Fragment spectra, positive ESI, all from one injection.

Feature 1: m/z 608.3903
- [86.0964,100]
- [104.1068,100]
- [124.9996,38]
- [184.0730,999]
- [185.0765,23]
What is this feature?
Tentatively the lipid PC 22:1;O (C30H58NO9P, [M+H]+). RT 404 s.
Fragment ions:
  86.0964: C5H12N+
  104.1068: C5H14NO+
  184.0730: C5H15NO4P+

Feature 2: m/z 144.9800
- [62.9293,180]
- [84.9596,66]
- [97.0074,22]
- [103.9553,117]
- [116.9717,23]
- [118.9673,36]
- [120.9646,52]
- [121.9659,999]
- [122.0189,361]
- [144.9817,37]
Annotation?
Reads as inorganic or metal-containing ion. RT 399 s.

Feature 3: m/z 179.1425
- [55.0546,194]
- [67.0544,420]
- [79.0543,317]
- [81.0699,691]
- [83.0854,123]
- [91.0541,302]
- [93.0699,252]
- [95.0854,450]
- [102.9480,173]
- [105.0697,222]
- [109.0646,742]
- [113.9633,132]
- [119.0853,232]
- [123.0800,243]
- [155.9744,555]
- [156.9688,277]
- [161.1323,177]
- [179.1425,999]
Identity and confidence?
Likely formula C12H18O ([M+H]+, ion C12H19O+). RT 388 s.
Fragment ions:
  55.0546: C4H7+
  67.0544: C5H7+
  79.0543: C6H7+
  81.0699: C6H9+
  83.0854: C6H11+
  91.0541: C7H7+
  93.0699: C7H9+
  95.0854: C7H11+
  105.0697: C8H9+
  109.0646: C7H9O+
  119.0853: C9H11+
  123.0800: C8H11O+
  161.1323: C12H17+
  179.1425: C12H19O+ (precursor)

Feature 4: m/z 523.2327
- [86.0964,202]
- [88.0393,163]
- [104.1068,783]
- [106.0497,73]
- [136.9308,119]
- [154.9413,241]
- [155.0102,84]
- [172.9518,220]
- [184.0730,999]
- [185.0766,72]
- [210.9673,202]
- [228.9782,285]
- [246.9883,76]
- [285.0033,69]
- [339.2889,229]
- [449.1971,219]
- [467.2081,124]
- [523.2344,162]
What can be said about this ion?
Fragments with one fitting formula: 106.0497 C3H8NO3+, 104.1068 C5H14NO+, 88.0393 C3H6NO2+, 86.0964 C5H12N+. Possible markers: 104.1068 (choline). RT 390 s.

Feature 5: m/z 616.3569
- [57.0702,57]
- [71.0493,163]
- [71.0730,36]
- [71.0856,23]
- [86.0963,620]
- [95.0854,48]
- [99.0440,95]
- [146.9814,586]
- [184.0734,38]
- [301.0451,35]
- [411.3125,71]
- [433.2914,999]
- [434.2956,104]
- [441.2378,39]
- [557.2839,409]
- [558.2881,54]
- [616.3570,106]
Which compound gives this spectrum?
Tentatively the lipid PC 21:1;O (C29H56NO9P, [M+Na]+). RT 396 s.
Fragment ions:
  57.0702: C4H9+
  71.0493: C4H7O+
  86.0963: C5H12N+
  95.0854: C7H11+
  99.0440: C5H7O2+
  146.9814: C2H5NaO4P+
  433.2914: C24H42NaO5+
  557.2839: C26H47NaO9P+
  616.3570: C29H56NNaO9P+ (precursor)

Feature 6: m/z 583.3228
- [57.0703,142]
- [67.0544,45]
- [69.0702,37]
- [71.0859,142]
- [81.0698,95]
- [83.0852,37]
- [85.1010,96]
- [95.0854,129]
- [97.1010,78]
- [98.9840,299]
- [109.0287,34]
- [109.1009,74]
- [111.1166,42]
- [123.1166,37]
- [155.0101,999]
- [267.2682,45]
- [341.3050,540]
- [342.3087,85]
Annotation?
Likely the lipid LPI 18:0 (C27H53O12P, [M+H-H2O]+). RT 398 s.
Fragment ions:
  57.0703: C4H9+
  67.0544: C5H7+
  71.0859: C5H11+
  81.0698: C6H9+
  85.1010: C6H13+
  95.0854: C7H11+
  97.1010: C7H13+
  98.9840: H4O4P+
  109.1009: C8H13+
  111.1166: C8H15+
  155.0101: C3H8O5P+
  267.2682: C18H35O+
  341.3050: C21H41O3+

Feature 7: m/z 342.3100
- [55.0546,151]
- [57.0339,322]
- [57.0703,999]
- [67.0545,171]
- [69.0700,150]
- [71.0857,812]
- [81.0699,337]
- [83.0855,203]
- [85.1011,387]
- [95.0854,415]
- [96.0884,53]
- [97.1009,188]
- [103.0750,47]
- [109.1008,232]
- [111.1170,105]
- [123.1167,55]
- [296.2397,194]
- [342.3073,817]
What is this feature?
Fragments with one fitting formula: 123.1167 C9H15+, 111.1170 C8H15+, 109.1008 C8H13+, 97.1009 C7H13+, 95.0854 C7H11+, 85.1011 C6H13+, 83.0855 C6H11+, 81.0699 C6H9+, 71.0857 C5H11+, 69.0700 C5H9+, 67.0545 C5H7+, 57.0703 C4H9+, 57.0339 C3H5O+, 55.0546 C4H7+. Formula candidates: C19H40N3O2+, score 0.29. RT 398 s.

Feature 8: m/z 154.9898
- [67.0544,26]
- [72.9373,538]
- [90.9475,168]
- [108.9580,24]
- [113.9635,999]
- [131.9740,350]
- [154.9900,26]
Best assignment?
Reads as inorganic or metal-containing ion. RT 400 s.

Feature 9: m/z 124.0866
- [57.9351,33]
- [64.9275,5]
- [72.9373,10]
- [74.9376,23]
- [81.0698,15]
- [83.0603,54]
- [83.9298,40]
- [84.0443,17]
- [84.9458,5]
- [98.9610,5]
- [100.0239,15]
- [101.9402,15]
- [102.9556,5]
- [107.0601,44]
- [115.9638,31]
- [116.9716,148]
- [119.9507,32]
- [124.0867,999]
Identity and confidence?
Ion formula C6H10N3+; adduct and structure open. RT 397 s.

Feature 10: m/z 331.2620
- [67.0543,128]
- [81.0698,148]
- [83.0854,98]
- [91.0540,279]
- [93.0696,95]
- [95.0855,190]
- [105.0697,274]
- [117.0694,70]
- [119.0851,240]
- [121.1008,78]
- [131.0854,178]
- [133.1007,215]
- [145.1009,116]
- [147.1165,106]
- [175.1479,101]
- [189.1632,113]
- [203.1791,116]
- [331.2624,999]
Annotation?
Likely formula C22H34O2 ([M+H]+, ion C22H35O2+). Likely class: Fatty Acyls. RT 409 s.
Fragment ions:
  67.0543: C5H7+
  81.0698: C6H9+
  83.0854: C6H11+
  91.0540: C7H7+
  93.0696: C7H9+
  95.0855: C7H11+
  105.0697: C8H9+
  117.0694: C9H9+
  119.0851: C9H11+
  121.1008: C9H13+
  131.0854: C10H11+
  133.1007: C10H13+
  145.1009: C11H13+
  147.1165: C11H15+
  175.1479: C13H19+
  189.1632: C14H21+
  203.1791: C15H23+
  331.2624: C22H35O2+ (precursor)

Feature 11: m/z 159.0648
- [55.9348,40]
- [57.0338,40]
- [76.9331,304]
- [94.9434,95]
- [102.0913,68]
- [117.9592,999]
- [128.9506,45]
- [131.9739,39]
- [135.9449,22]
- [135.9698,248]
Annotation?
Reads as inorganic or metal-containing ion. RT 407 s.

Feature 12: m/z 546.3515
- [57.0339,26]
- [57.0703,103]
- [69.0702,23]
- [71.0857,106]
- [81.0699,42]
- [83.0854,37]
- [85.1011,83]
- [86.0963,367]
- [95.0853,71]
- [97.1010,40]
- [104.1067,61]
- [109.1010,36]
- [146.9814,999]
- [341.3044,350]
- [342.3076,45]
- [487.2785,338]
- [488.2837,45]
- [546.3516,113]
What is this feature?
Likely formula C26H54NO7P ([M+Na]+, ion C26H54NNaO7P+). Likely class: Glycerophospholipids. RT 404 s.
Fragment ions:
  57.0703: C4H9+
  71.0857: C5H11+
  81.0699: C6H9+
  85.1011: C6H13+
  86.0963: C5H12N+
  95.0853: C7H11+
  97.1010: C7H13+
  104.1067: C5H14NO+
  146.9814: C2H5NaO4P+
  341.3044: C21H41O3+
  487.2785: C23H45NaO7P+
  546.3516: C26H54NNaO7P+ (precursor)

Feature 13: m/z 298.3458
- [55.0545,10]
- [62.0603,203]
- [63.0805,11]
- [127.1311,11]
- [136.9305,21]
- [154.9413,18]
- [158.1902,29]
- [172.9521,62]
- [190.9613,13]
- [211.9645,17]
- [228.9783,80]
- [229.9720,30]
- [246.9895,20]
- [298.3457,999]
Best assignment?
Best ion formula, uncertain: C20H44N+. A better scan would help confirm this. RT 402 s.

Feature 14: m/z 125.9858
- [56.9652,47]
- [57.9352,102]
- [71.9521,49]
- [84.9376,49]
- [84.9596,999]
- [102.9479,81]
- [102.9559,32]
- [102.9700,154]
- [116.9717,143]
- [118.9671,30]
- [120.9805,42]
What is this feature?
Reads as inorganic or metal-containing ion. RT 398 s.

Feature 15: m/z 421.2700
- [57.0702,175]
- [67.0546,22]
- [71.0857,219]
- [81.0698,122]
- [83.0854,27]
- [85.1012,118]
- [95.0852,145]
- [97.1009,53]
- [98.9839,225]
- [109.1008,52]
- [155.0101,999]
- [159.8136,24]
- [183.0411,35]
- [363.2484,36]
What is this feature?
Best ion formula, uncertain: C23H42KO4+. This ion alone may not settle the call. RT 406 s.
Fragment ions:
  57.0702: C4H9+
  71.0857: C5H11+
  81.0698: C6H9+
  85.1012: C6H13+
  95.0852: C7H11+
  97.1009: C7H13+
  98.9839: C2H4KO2+
  109.1008: C8H13+
  155.0101: C5H8KO3+

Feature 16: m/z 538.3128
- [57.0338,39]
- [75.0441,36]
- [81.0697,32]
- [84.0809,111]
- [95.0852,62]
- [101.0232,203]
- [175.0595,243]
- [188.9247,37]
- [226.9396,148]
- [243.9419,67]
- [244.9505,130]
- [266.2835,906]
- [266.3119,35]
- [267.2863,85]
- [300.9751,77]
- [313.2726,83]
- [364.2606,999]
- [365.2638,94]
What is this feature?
Tentatively the lipid PE O-20:2;O2 (C25H48NO9P, [M+H]+). RT 390 s.
Fragment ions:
  84.0809: C5H10N+
  95.0852: C7H11+
  101.0232: C4H5O3+
  175.0595: C7H11O5+
  266.2835: C18H36N+
  313.2726: C19H37O3+
  364.2606: C18H39NO4P+

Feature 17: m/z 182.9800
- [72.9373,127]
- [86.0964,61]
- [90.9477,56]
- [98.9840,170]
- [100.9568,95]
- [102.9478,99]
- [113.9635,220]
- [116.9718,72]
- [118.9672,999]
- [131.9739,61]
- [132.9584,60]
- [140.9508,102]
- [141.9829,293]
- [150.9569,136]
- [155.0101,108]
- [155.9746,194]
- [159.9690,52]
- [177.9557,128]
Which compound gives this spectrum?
Reads as inorganic or metal-containing ion. RT 408 s.

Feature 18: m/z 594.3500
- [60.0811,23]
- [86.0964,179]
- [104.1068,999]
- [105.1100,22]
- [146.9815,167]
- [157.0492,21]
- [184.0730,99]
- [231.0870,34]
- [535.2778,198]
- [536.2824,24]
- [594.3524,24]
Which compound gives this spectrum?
Tentatively the lipid LPC 22:4 (C30H54NO7P, [M+Na]+). RT 389 s.
Fragment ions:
  86.0964: C5H12N+
  104.1068: C5H14NO+
  146.9815: C2H5NaO4P+
  535.2778: C27H45NaO7P+
  594.3524: C30H54NNaO7P+ (precursor)

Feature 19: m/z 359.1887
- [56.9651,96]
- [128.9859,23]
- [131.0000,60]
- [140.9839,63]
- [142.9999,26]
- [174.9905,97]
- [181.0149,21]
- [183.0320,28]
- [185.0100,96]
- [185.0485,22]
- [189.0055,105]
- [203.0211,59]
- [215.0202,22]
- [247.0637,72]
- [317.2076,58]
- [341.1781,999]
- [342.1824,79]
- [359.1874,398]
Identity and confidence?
Reads as metal adduct ion. RT 395 s.

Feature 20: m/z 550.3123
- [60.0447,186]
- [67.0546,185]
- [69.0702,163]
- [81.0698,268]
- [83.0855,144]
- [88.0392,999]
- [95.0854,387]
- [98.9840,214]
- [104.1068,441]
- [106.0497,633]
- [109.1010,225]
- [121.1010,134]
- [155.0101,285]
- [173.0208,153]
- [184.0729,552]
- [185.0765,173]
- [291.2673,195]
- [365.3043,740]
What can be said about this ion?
Best ion formula, uncertain: C26H49NO9P+. The call may need more than this one scan. RT 393 s.
Fragment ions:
  60.0447: C2H6NO+
  67.0546: C5H7+
  69.0702: C5H9+
  81.0698: C6H9+
  83.0855: C6H11+
  88.0392: C3H6NO2+
  95.0854: C7H11+
  98.9840: H4O4P+
  104.1068: C5H14NO+
  106.0497: C3H8NO3+
  109.1010: C8H13+
  121.1010: C9H13+
  155.0101: C3H8O5P+
  173.0208: C3H10O6P+
  184.0729: C5H15NO4P+
  291.2673: C20H35O+
  365.3043: C23H41O3+

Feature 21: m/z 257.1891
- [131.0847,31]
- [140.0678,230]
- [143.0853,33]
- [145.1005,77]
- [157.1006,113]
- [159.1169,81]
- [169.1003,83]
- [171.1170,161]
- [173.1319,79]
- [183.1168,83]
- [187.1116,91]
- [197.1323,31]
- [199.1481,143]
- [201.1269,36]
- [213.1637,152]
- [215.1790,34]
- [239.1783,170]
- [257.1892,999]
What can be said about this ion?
Ion formula C18H25O+; adduct and structure open. RT 395 s.
Fragment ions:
  131.0847: C10H11+
  143.0853: C11H11+
  145.1005: C11H13+
  157.1006: C12H13+
  159.1169: C12H15+
  169.1003: C13H13+
  171.1170: C13H15+
  173.1319: C13H17+
  183.1168: C14H15+
  187.1116: C13H15O+
  197.1323: C15H17+
  199.1481: C15H19+
  201.1269: C14H17O+
  213.1637: C16H21+
  215.1790: C16H23+
  239.1783: C18H23+
  257.1892: C18H25O+ (precursor)

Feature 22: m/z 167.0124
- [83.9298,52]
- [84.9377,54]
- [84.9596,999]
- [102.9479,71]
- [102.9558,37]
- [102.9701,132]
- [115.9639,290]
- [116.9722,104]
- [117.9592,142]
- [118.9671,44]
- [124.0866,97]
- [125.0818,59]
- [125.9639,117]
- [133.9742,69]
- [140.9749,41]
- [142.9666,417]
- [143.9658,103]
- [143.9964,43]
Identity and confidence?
Reads as inorganic or metal-containing ion. RT 407 s.

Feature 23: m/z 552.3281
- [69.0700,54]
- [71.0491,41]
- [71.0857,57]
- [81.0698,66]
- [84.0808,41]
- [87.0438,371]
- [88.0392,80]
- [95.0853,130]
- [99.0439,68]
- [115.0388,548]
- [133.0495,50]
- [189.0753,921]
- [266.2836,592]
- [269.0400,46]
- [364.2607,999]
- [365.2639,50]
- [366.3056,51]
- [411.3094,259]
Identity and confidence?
Best ion formula, uncertain: C26H51NO9P+. RT 392 s.
Fragment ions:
  69.0700: C5H9+
  71.0491: C4H7O+
  71.0857: C5H11+
  81.0698: C6H9+
  84.0808: C5H10N+
  87.0438: C4H7O2+
  88.0392: C3H6NO2+
  95.0853: C7H11+
  99.0439: C5H7O2+
  115.0388: C5H7O3+
  133.0495: C5H9O4+
  189.0753: C8H13O5+
  266.2836: C18H36N+
  364.2607: C18H39NO4P+
  411.3094: C24H43O5+

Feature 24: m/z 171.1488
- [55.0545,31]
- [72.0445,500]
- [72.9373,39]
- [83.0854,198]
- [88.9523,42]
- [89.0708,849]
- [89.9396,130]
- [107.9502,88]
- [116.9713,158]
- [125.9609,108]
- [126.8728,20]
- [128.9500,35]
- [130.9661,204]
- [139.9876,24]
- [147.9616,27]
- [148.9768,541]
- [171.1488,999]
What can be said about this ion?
Tentatively 3-Cyclohexyl-1,1-dimethylurea, CN(C)C(=O)NC1CCCCC1 (C9H18N2O, [M+H]+). RT 401 s.
Structure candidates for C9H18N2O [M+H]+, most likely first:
  3-Cyclohexyl-1,1-dimethylurea, CN(C)C(=O)NC1CCCCC1 (0.59)
  other (0.41)
Fragment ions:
  72.0445: C3H6NO+
  83.0854: C6H11+
  89.0708: C3H9N2O+
  171.1488: C9H19N2O+ (precursor)

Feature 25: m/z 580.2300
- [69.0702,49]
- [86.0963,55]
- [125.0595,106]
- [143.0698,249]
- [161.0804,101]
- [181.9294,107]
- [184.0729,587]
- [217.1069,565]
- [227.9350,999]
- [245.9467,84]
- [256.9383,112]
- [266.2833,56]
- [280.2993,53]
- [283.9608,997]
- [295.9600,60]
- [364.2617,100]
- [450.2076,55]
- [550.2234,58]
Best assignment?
Fragments with one fitting formula: 143.0698 C7H11O3+, 125.0595 C7H9O2+, 86.0963 C5H12N+. RT 403 s.

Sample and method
Organism or sample type: Mus musculus
MS platform: Q Exactive
Study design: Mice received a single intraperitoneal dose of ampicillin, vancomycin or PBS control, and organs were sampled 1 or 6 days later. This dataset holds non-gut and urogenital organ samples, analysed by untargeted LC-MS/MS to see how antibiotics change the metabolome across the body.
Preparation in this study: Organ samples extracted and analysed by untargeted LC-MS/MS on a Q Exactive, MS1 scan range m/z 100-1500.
Material: lung
Sex: female
Title: ABX 3D Mouse Plates 22-28
MassIVE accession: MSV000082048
